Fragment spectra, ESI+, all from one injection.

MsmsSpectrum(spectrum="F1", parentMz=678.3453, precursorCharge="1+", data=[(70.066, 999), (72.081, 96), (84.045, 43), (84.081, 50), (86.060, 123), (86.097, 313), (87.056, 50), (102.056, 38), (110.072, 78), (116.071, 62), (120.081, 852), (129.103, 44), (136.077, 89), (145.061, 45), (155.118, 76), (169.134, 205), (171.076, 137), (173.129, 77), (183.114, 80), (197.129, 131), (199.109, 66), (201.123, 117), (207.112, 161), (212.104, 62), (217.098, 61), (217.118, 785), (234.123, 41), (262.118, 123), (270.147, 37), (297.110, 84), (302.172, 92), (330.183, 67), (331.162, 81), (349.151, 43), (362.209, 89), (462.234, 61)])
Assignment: Tentative composition C31H48N7O10+. The call may need more than this one scan. (p = 0.63). It comes off at 271 s.
Possible structures for C31H47N7O10 [M+H]+ (probability): CC(NC(=O)C1CCCN1C(=O)C(CO)NC(=O)C(NC(=O)CN)C(C)C)C(=O)NC(C(=O)NC(Cc1ccccc1)C(=O)O)C(C)O (in silico) (0.10) | something else (0.90)
Assigned peaks: 70.066: C4H8N+ | 72.081: C4H10N+ | 84.045: C4H6NO+ | 84.081: C5H10N+ | 86.060: C4H8NO+ | 86.097: C5H12N+ | 87.056: C3H7N2O+ | 110.072: C5H8N3+ | 116.071: C5H10NO2+ | 120.081: C8H10N+ | 129.103: C6H13N2O+ | 136.077: C8H10NO+ | 145.061: C5H9N2O3+ | 155.118: C8H15N2O+ | 169.134: C9H17N2O+ | 171.076: C7H11N2O3+ | 173.129: C8H17N2O2+ | 183.114: C9H15N2O2+ | 197.129: C10H17N2O2+ | 199.109: C9H15N2O3+ | 201.123: C9H17N2O3+ | 207.112: C11H15N2O2+ | 212.104: C9H14N3O3+ | 217.098: C12H13N2O2+ | 217.118: C9H17N2O4+ | 262.118: C13H16N3O3+ | 297.110: C14H13N6O2+ | 331.162: C13H23N4O6+ | 349.151: C16H21N4O5+ | 362.209: C20H24N7+

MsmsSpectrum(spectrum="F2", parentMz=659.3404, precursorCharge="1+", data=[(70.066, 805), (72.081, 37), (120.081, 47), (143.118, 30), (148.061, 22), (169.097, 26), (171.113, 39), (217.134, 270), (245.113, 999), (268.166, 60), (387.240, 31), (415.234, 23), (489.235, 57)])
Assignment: [M+H]+ of C32H46N6O9; a weak lead is CC(NC(=O)C(N)C(C)C)C(=O)N1CCCC1C(=O)NC(Cc1ccccc1)C(=O)N1CCCC1C(=O)NC(CCC(=O)O)C(=O)O or something close to it. Likely class: Carboxylic acids and derivatives. (p = 0.65). It comes off at 273 s.
Possible structures for C32H46N6O9 [M+H]+ (probability): CC(NC(=O)C(N)C(C)C)C(=O)N1CCCC1C(=O)NC(Cc1ccccc1)C(=O)N1CCCC1C(=O)NC(CCC(=O)O)C(=O)O (0.65) | something else (0.35)
Assigned peaks: 70.066: C4H8N+ | 120.081: C8H10N+ | 217.134: C13H17N2O+ | 245.113: C10H17N2O5+ | 268.166: C13H22N3O3+ | 489.235: C24H33N4O7+ (C8H14N2O2 lost)

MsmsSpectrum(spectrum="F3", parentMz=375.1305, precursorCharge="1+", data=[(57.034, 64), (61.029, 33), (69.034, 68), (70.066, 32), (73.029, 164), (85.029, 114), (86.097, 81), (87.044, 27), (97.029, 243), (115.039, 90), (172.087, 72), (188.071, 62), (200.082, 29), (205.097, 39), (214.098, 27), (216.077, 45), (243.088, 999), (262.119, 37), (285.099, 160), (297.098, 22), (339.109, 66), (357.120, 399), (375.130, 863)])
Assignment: Ion C17H19N4O6+, likely [M+H]+ of C17H18N4O6; structure open. (p = 0.99). It comes off at 275 s.
Possible structures for C17H18N4O6 [M+H]+ (probability): Vitamin B2 aldehyde, Cc1cc2nc3c(=O)[nH]c(=O)nc-3n(CC(O)C(O)C(O)C=O)c2cc1C (0.30) | Cc1cc2nc3c(=O)[nH]c(=O)nc-3n(CC3OC(O)C(O)C3O)c2cc1C (0.14) | something else (0.56)
Assigned peaks: 57.034: C3H5O+ | 69.034: C4H5O+ | 73.029: C3H5O2+ | 85.029: C4H5O2+ | 86.097: C5H12N+ | 97.029: C5H5O2+ | 115.039: C5H7O3+ | 172.087: C10H10N3+ | 188.071: C11H10NO2+ (C6H9N3O4 lost) | 216.077: C11H10N3O2+ (C6H9NO4 lost) | 243.088: C12H11N4O2+ (C5H8O4 lost) | 285.099: C14H13N4O3+ (C3H6O3 lost) | 339.109: C17H15N4O4+ (2 H2O lost) | 357.120: C17H17N4O5+ (H2O lost) | 375.130: C17H19N4O6+ precursor

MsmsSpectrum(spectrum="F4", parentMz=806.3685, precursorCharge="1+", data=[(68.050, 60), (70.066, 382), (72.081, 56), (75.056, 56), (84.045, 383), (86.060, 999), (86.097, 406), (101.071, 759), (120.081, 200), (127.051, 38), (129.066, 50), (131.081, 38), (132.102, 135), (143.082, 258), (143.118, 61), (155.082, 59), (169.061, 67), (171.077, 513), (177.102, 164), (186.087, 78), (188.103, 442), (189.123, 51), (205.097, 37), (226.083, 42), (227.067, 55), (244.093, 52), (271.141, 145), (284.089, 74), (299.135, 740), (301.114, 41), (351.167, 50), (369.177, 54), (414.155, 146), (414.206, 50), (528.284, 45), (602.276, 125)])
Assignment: By mass alone: 171.077 C7H11N2O3+, 169.061 C7H9N2O3+, 155.082 C7H11N2O2+, 143.118 C7H15N2O+, 143.082 C6H11N2O2+, 132.102 C6H14NO2+, 120.081 C8H10N+, 101.071 C4H9N2O+, 86.097 C5H12N+, 86.060 C4H8NO+, 84.045 C4H6NO+, 75.056 C2H7N2O+, 72.081 C4H10N+, 70.066 C4H8N+, 68.050 C4H6N+. Possible markers: 120.081 (phenylalanine immonium), 86.097 (leucine or isoleucine immonium), 84.045 (glutamate or glutamine fragment). Formula: undetermined. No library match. It comes off at 275 s.

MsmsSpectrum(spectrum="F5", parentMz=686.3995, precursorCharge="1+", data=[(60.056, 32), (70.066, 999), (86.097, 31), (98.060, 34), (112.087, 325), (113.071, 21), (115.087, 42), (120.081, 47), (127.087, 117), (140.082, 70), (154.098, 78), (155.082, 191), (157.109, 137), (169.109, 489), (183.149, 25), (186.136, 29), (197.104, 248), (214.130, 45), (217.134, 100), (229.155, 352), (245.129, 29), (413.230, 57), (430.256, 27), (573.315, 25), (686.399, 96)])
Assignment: [M+H]+ of C33H51N9O7; a weak lead is CCC(C)C(NC(=O)C1CCCN1C(=O)C(Cc1ccccc1)NC(=O)C1CCCN1C(=O)CNC(=O)C(N)CCCNC(=N)N)C(=O)O or something close to it. (p = 0.60). It comes off at 277 s.
Possible structures for C33H51N9O7 [M+H]+ (probability): CCC(C)C(NC(=O)C1CCCN1C(=O)C(Cc1ccccc1)NC(=O)C1CCCN1C(=O)CNC(=O)C(N)CCCNC(=N)N)C(=O)O (0.60) | something else (0.40)
Assigned peaks: 70.066: C4H8N+ | 112.087: C5H10N3+ | 115.087: C5H11N2O+ | 120.081: C8H10N+ | 127.087: C6H11N2O+ | 140.082: C6H10N3O+ | 154.098: C7H12N3O+ | 155.082: C7H11N2O2+ | 157.109: C6H13N4O+ | 169.109: C7H13N4O+ | 197.104: C8H13N4O2+ | 214.130: C8H16N5O2+ | 217.134: C13H17N2O+ | 229.155: C11H21N2O3+ | 686.399: C33H52N9O7+ precursor

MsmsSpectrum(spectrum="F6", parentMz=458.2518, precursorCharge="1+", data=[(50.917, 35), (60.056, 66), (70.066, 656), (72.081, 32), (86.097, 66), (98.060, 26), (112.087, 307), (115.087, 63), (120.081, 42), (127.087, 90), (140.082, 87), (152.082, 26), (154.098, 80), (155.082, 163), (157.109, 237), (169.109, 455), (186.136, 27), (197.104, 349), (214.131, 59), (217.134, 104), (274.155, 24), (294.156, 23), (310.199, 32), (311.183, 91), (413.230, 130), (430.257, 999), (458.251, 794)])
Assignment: Tentative composition C22H32N7O4+. (p = 0.80). It comes off at 278 s.
Possible structures for C22H31N7O4 [M+H]+ (probability): N=C(N)NCCCC1NC(=O)CNC(=O)C2CCCN2C(=O)C(Cc2ccccc2)NC1=O (in silico) (0.08) | N=C(N)NCCCC1NC(=O)C(Cc2ccccc2)NC(=O)C2CCCN2C(=O)CNC1=O (in silico) (0.04) | something else (0.88)
Assigned peaks: 70.066: C4H8N+ | 86.097: C5H12N+ | 112.087: C5H10N3+ | 115.087: C5H11N2O+ | 120.081: C8H10N+ | 127.087: C6H11N2O+ | 140.082: C6H10N3O+ | 154.098: C7H12N3O+ | 155.082: C7H11N2O2+ | 157.109: C6H13N4O+ | 169.109: C7H13N4O+ | 197.104: C8H13N4O2+ | 214.131: C8H16N5O2+ | 217.134: C13H17N2O+ | 311.183: C13H23N6O3+ (C9H9NO lost) | 413.230: C21H29N6O3+ (CH3NO lost) | 430.257: C21H32N7O3+ (CO lost) | 458.251: C22H32N7O4+ precursor

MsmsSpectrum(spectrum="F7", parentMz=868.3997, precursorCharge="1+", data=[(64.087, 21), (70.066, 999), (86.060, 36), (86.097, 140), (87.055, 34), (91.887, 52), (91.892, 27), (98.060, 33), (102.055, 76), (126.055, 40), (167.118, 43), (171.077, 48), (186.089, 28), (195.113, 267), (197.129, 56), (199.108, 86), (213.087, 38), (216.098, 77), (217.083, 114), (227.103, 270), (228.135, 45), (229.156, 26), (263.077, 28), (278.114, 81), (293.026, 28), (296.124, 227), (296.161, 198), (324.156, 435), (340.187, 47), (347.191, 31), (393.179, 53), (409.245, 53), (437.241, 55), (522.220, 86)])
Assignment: By mass alone: 102.055 C4H8NO2+, 86.097 C5H12N+, 70.066 C4H8N+. Possible markers: 70.066 (proline immonium). Formula: undetermined. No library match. It comes off at 278 s.

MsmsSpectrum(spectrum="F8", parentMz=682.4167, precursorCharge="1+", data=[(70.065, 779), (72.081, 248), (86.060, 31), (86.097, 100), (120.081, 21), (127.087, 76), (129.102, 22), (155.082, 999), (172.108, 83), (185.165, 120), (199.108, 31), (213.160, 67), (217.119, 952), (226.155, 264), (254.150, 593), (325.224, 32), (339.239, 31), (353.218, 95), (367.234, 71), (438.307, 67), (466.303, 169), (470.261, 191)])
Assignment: By mass alone: 172.108 C7H14N3O2+, 155.082 C7H11N2O2+, 127.087 C6H11N2O+, 86.097 C5H12N+, 72.081 C4H10N+, 70.065 C4H8N+. Possible markers: 70.065 (proline immonium). Formula: undetermined. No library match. It comes off at 278 s.

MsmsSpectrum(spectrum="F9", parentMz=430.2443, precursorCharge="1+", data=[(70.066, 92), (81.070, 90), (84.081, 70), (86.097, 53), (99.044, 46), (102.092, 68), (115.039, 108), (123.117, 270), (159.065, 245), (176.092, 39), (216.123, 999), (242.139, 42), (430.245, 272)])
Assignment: [M+H]+ of C21H35NO8, probably COC(=O)CCC(=O)OCCN1C(C)(C)CC(OC(=O)CCC(=O)OC)CC1(C)C. (p = 0.77). It comes off at 278 s.
Possible structures for C21H35NO8 [M+H]+ (probability): COC(=O)CCC(=O)OCCN1C(C)(C)CC(OC(=O)CCC(=O)OC)CC1(C)C (0.77) | something else (0.23)
Assigned peaks: 70.066: C4H8N+ | 81.070: C6H9+ | 84.081: C5H10N+ tetrahydropyridinium (piperidine type) | 86.097: C5H12N+ | 99.044: C5H7O2+ | 102.092: C5H12NO+ | 115.039: C5H7O3+ (piece *C(=O)CCC(=O)OC) | 123.117: C9H15+ | 159.065: C7H11O4+ (piece *CCOC(=O)CCC(=O)OC) | 216.123: C10H18NO4+ | 242.139: C12H20NO4+ (C9H16O4 lost) | 430.245: C21H36NO8+ precursor

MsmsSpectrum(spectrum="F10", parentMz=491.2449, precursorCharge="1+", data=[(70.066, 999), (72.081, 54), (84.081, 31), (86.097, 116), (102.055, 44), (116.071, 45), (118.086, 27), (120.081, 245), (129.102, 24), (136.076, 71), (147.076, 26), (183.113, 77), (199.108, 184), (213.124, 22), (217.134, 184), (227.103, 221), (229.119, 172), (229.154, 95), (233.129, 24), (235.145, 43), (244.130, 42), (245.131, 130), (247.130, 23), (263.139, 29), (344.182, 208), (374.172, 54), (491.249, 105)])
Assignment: By mass alone: 136.076 C8H10NO+, 120.081 C8H10N+, 86.097 C5H12N+, 72.081 C4H10N+, 70.066 C4H8N+. Possible markers: 120.081 (phenylalanine immonium), 70.066 (proline immonium). Formula: undetermined. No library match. It comes off at 279 s.

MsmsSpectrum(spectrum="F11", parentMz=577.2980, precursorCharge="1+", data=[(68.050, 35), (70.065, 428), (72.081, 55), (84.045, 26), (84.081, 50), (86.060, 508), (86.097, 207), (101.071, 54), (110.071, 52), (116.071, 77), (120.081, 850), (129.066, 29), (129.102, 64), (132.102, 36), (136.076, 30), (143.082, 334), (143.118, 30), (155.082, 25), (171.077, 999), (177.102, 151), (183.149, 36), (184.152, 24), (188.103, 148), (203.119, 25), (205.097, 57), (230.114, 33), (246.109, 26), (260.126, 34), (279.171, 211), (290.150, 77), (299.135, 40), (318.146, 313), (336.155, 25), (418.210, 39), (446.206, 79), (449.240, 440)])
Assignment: Ion C27H41N6O8+, likely [M+H]+ of C27H40N6O8; structure open. A better scan would help confirm this. (p = 0.90). It comes off at 279 s.
Assigned peaks: 70.065: C4H8N+ | 72.081: C4H10N+ | 84.081: C5H10N+ | 86.060: C4H8NO+ | 86.097: C5H12N+ | 101.071: C4H9N2O+ | 110.071: C5H8N3+ | 116.071: C5H10NO2+ | 120.081: C8H10N+ | 129.102: C6H13N2O+ | 143.082: C6H11N2O2+ | 171.077: C7H11N2O3+ | 177.102: C10H13N2O+ | 188.103: C7H14N3O3+ | 205.097: C11H13N2O2+ | 279.171: C15H23N2O3+ | 290.150: C15H20N3O3+ | 318.146: C16H20N3O4+ | 449.240: C22H33N4O6+ (C5H8N2O2 lost)

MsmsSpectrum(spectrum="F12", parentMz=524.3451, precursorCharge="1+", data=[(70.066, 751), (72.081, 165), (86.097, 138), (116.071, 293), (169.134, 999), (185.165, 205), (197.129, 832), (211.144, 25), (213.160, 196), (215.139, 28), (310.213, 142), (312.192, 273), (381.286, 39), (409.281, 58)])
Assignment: [M+H]+ of C26H45N5O6; a weak lead is CC(C)CC(NC(=O)C(N)C(C)C)C(=O)N1CCCC1C(=O)NC(C(=O)N1CCCC1C(=O)O)C(C)C or something close to it. (p = 0.61). It comes off at 280 s.
Possible structures for C26H45N5O6 [M+H]+ (probability): CC(C)CC(NC(=O)C(N)C(C)C)C(=O)N1CCCC1C(=O)NC(C(=O)N1CCCC1C(=O)O)C(C)C (0.61) | CCC(C)C(NC(=O)C(N)C(C)C)C(=O)N1CCCC1C(=O)NC(C(=O)N1CCCC1C(=O)O)C(C)C (in silico) (0.03) | something else (0.36)
Assigned peaks: 70.066: C4H8N+ | 72.081: C4H10N+ | 86.097: C5H12N+ | 116.071: C5H10NO2+ | 169.134: C9H17N2O+ | 185.165: C10H21N2O+ | 197.129: C10H17N2O2+ | 213.160: C11H21N2O2+ | 310.213: C16H28N3O3+ | 312.192: C15H26N3O4+ | 409.281: C21H37N4O4+ (C5H9NO2 lost)

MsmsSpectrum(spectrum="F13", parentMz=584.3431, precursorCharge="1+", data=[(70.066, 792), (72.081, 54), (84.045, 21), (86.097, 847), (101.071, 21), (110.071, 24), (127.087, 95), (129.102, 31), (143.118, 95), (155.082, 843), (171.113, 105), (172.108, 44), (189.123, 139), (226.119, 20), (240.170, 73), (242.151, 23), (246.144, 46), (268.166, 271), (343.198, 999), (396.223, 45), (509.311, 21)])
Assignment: By mass alone: 171.113 C8H15N2O2+, 155.082 C7H11N2O2+, 143.118 C7H15N2O+, 127.087 C6H11N2O+, 86.097 C5H12N+, 72.081 C4H10N+, 70.066 C4H8N+. Possible markers: 86.097 (leucine or isoleucine immonium), 70.066 (proline immonium). Formula: undetermined. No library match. It comes off at 281 s.

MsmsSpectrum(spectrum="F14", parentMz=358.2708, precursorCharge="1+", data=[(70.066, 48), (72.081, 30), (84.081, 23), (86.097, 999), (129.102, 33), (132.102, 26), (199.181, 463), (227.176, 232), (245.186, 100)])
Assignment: Ion C18H36N3O4+, likely [M+H]+ of C18H35N3O4; structure open. (p = 0.99). It comes off at 281 s.
Possible structures for C18H35N3O4 [M+H]+ (probability): Leu-leu-leu, CC(C)CC(N)C(=O)NC(CC(C)C)C(=O)NC(CC(C)C)C(=O)O (0.15) | Ile-Ile-Ile, CCC(C)C(N)C(=O)NC(C(=O)NC(C(=O)O)C(C)CC)C(C)CC (0.04) | something else (0.81)
Assigned peaks: 70.066: C4H8N+ | 86.097: C5H12N+ | 199.181: C11H23N2O+ (C7H13NO3 lost) | 227.176: C12H23N2O2+ (C6H13NO2 lost) | 245.186: C12H25N2O3+ (C6H11NO lost)

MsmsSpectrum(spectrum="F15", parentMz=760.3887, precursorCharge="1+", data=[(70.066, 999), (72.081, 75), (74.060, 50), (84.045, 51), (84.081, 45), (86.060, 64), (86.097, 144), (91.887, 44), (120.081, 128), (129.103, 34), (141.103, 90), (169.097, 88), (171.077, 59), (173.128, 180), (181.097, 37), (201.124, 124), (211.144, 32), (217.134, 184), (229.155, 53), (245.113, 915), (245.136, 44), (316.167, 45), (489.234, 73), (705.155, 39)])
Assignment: Tentative composition C36H54N7O11+. (p = 0.65). It comes off at 283 s.
Assigned peaks: 70.066: C4H8N+ | 72.081: C4H10N+ | 74.060: C3H8NO+ | 84.045: C4H6NO+ | 84.081: C5H10N+ | 86.060: C4H8NO+ | 86.097: C5H12N+ | 120.081: C8H10N+ | 141.103: C7H13N2O+ | 169.097: C8H13N2O2+ | 171.077: C7H11N2O3+ | 173.128: C8H17N2O2+ | 201.124: C9H17N2O3+ | 217.134: C13H17N2O+ | 229.155: C11H21N2O3+ | 245.113: C10H17N2O5+ | 245.136: C8H17N6O3+ | 316.167: C17H22N3O3+

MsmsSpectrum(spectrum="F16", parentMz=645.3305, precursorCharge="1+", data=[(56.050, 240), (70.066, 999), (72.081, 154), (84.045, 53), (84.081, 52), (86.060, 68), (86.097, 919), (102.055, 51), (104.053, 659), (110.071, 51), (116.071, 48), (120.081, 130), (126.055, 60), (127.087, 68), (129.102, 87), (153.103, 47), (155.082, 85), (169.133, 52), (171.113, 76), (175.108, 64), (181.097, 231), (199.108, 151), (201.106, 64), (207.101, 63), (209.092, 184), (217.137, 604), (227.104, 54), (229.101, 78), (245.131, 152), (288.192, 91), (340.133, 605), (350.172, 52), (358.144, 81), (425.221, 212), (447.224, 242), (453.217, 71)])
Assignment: Tentative composition C28H49N6O9S+. (p = 0.59). It comes off at 284 s.
Possible structures for C28H48N6O9S [M+H]+ (probability): CCC(C)C(NC(=O)C(CCSC)NC(=O)C1CCCN1C(=O)C(N)CCC(=O)O)C(=O)NCC(=O)NC(C(=O)O)C(C)C (0.19) | something else (0.81)
Assigned peaks: 56.050: C3H6N+ | 70.066: C4H8N+ | 72.081: C4H10N+ | 84.045: C4H6NO+ | 84.081: C5H10N+ | 86.060: C4H8NO+ | 86.097: C5H12N+ | 102.055: C4H8NO2+ | 104.053: C4H10NS+ | 110.071: C5H8N3+ | 116.071: C5H10NO2+ | 120.081: C8H10N+ | 126.055: C6H8NO2+ | 127.087: C6H11N2O+ | 129.102: C6H13N2O+ | 153.103: C8H13N2O+ | 155.082: C7H11N2O2+ | 169.133: C9H17N2O+ | 171.113: C8H15N2O2+ | 175.108: C7H15N2O3+ | 181.097: C9H13N2O2+ | 199.108: C9H15N2O3+ | 201.106: C9H17N2OS+ | 207.101: C12H15O3+ | 209.092: C10H13N2O3+ | 217.137: C10H21N2OS+ | 245.131: C11H21N2O2S+ | 288.192: C13H26N3O4+ | 350.172: C17H24N3O5+ | 358.144: C15H24N3O5S+

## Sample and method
Acquired on: Q Exactive
Preparation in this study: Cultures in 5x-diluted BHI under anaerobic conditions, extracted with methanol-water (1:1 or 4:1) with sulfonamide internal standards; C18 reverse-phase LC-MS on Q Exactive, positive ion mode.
Sample metadata: run type: medium control; setting: anaerobic culture; time: 120 h; method: C18 reverse phase, positive mode, Q Exactive; extract: methanol-water (1:1); medium: diluted BHI (5x) with added chemical compounds
Title: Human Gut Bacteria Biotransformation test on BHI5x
